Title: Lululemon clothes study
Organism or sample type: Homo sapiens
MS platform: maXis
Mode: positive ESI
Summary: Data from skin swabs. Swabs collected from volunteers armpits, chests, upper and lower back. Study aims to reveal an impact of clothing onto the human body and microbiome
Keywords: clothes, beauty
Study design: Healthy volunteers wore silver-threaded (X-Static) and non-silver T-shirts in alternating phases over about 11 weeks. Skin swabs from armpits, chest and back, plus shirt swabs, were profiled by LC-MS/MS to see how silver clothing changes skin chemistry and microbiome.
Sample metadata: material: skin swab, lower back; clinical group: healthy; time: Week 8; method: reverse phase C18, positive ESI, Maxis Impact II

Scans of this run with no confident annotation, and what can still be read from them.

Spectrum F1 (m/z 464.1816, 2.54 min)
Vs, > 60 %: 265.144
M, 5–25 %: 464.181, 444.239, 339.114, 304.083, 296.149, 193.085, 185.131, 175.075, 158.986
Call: Ranked ion formulas (unconfirmed): C25H26N3O6+ (score 0.11, explains 82%).

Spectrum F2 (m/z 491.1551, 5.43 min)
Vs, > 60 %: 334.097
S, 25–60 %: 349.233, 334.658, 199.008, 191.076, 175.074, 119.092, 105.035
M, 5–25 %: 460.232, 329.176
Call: Not annotated.

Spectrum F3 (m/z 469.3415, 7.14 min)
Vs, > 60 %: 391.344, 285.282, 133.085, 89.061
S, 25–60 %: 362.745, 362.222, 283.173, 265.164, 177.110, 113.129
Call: By mass alone: 89.061 C4H9O2+. Often a marker: 89.061 (polyethylene glycol unit); isomers are possible.

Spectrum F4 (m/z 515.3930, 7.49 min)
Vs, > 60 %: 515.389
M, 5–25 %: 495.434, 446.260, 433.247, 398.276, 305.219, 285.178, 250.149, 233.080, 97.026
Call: Best ion formula, uncertain: C27H56NaO7+. Another ion of the same compound would help confirm this.

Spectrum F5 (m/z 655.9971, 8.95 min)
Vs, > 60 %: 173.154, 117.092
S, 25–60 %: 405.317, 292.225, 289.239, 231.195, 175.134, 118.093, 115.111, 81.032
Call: Not annotated.
